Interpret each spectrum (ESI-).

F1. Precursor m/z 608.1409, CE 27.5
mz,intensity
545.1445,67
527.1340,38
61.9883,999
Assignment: Candidate ion formulas, none certain: C30H26NO13- (94% of fragment height).

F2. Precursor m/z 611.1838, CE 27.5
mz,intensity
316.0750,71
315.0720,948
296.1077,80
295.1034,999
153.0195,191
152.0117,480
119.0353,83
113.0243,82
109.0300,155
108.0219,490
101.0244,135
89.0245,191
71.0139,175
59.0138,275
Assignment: Small ions: 119.0353 C4H7O4-, 113.0243 C5H5O3-, 109.0300 C6H5O2-, 101.0244 C4H5O3-, 89.0245 C3H5O3-, 71.0139 C3H3O2-, 59.0138 C2H3O2-. Candidate ion formulas, none certain: C24H35O18- (93% of fragment height).

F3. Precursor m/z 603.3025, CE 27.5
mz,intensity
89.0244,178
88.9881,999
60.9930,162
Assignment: Small ions: 89.0244 C3H5O3-. Candidate ion formulas, none certain: C30H43N4O9- (95% of fragment height).

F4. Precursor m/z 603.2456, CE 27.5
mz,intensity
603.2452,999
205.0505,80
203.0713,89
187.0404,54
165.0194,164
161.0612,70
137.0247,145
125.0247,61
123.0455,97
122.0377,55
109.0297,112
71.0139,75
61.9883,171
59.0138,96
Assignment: Small ions: 125.0247 C6H5O3-, 123.0455 C7H7O2-, 109.0297 C6H5O2-, 71.0139 C3H3O2-, 59.0138 C2H3O2-. Candidate ion formulas, none certain: C32H35N4O8- (100% of fragment height).

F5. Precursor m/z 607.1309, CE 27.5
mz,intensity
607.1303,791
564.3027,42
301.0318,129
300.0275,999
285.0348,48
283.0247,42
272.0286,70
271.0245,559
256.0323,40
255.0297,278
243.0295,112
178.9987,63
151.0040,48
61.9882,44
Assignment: [M-H]- of C27H28O16; a weak lead is CC(O)(CC(=O)O)CC(=O)OCC1OC(Oc2c(-c3ccc(O)c(O)c3)oc3cc(O)cc(O)c3c2=O)C(O)C(O)C1O or something close to it. Likely class: Flavonoids. Estimated probability 0.52.
Chance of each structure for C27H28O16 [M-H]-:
- CC(O)(CC(=O)O)CC(=O)OCC1OC(Oc2c(-c3ccc(O)c(O)c3)oc3cc(O)cc(O)c3c2=O)C(O)C(O)C1O: 0.29
- something else: 0.71
Peak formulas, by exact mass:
- 607.1303 precursor
- 300.0275 C15H8O7-•
- 243.0295 C13H7O5-

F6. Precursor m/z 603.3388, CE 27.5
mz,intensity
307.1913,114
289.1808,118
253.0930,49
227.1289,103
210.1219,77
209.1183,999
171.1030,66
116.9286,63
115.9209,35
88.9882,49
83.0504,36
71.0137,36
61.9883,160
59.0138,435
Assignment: Small ions: 171.1030 C9H15O3-, 59.0138 C2H3O2-. Candidate ion formulas, none certain: C31H47N4O8- (85% of fragment height).

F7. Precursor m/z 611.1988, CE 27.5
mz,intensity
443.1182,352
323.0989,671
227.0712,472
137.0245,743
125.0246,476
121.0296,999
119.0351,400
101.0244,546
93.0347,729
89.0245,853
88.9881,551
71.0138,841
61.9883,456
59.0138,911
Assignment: Tentative composition C28H35O15-. Estimated probability 0.76.
Peak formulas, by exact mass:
- 443.1182 C19H23O12-
- 323.0989 C12H19O10-
- 227.0712 C14H11O3-
- 137.0245 C7H5O3-
- 125.0246 C6H5O3-
- 121.0296 C7H5O2-
- 119.0351 C4H7O4-
- 101.0244 C4H5O3-
- 93.0347 C6H5O-
- 89.0245 C3H5O3-
- 88.9881 C2HO4-
- 71.0138 C3H3O2-
- 59.0138 C2H3O2-

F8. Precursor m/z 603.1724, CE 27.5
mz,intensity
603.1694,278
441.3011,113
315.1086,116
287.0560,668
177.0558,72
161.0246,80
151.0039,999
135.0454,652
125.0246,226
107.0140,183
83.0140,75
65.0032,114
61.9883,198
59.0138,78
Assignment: Tentative composition C29H31O14-. Estimated probability 0.61.
Peak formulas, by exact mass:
- 603.1694 precursor
- 315.1086 C14H19O8-
- 287.0560 C15H11O6-
- 177.0558 C10H9O3-
- 161.0246 C9H5O3-
- 135.0454 C8H7O2-
- 125.0246 C6H5O3-
- 83.0140 C4H3O2-
- 65.0032 C4HO-
- 59.0138 C2H3O2-

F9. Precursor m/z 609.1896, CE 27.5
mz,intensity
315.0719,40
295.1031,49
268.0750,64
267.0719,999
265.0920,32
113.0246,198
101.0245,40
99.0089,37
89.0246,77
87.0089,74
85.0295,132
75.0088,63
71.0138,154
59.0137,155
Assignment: Small ions: 113.0246 C5H5O3-, 89.0246 C3H5O3-, 87.0089 C3H3O3-, 85.0295 C4H5O2-, 75.0088 C2H3O3-, 71.0138 C3H3O2-, 59.0137 C2H3O2-. Candidate ion formulas, none certain: C22H33N4O16- (97% of fragment height).

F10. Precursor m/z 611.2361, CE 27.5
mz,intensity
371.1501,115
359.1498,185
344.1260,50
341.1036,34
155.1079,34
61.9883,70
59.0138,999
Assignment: [M+CH3COO]- of C27H36O12; a weak lead is COc1cc(C2Oc3c(OC)cc(CCCOC4OC(CO)C(O)C(O)C4O)cc3C2CO)cc(OC)c1O or something close to it. Estimated probability 0.50.
Peak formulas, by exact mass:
- 371.1501 C21H23O6-
- 359.1498 C20H23O6-
- 59.0138 C2H3O2-

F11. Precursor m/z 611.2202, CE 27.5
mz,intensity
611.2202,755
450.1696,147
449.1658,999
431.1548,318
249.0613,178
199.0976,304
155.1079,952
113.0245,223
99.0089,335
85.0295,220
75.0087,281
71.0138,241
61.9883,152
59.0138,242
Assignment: Small ions: 155.1079 C9H15O2-, 113.0245 C5H5O3-, 99.0089 C4H3O3-, 85.0295 C4H5O2-, 75.0087 C2H3O3-, 71.0138 C3H3O2-, 59.0138 C2H3O2-.

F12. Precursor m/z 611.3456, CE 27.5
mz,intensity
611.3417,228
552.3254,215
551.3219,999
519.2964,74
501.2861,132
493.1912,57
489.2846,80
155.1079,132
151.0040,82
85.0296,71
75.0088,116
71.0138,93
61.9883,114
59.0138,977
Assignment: Small ions: 155.1079 C9H15O2-, 85.0296 C4H5O2-, 75.0088 C2H3O3-, 71.0138 C3H3O2-, 59.0138 C2H3O2-.

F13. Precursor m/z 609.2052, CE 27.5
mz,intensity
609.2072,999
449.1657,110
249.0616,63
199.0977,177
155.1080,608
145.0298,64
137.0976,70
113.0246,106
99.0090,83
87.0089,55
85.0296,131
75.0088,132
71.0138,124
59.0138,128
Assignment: Small ions: 155.1080 C9H15O2-, 137.0976 C9H13O-, 113.0246 C5H5O3-, 99.0090 C4H3O3-, 87.0089 C3H3O3-, 85.0296 C4H5O2-, 75.0088 C2H3O3-, 71.0138 C3H3O2-, 59.0138 C2H3O2-. Candidate ion formulas, none certain: C25H37O17- (97% of fragment height); C24H38N2O14P- (100% of fragment height).

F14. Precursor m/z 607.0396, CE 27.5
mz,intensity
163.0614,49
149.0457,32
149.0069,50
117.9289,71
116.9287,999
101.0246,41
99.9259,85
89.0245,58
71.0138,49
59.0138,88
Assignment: Small ions: 89.0245 C3H5O3-, 59.0138 C2H3O2-.

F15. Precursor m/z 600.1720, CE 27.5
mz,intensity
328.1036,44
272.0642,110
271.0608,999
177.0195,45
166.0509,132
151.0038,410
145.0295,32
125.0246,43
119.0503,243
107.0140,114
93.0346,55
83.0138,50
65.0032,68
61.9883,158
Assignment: Candidate ion formulas, none certain: C29H30NO13- (97% of fragment height). If C29H30NO13-: fragments: 328.1036 C14H18NO8-, 271.0608 C15H11O5-, 177.0195 C9H5O4-, 166.0509 C8H8NO3-, 125.0246 C6H5O3-, 119.0503 C8H7O-, 93.0346 C6H5O-, 83.0138 C4H3O2-, 65.0032 C4HO-.
